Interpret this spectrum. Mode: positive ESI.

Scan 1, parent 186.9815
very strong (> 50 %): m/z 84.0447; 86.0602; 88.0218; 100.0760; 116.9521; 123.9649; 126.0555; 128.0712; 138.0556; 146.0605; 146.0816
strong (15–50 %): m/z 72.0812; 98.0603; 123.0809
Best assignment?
No formula scored well. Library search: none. Observed at 5.1 min.

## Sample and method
MS platform: Q Exactive
Sample metadata: run type: blank; method: blank injection
Study: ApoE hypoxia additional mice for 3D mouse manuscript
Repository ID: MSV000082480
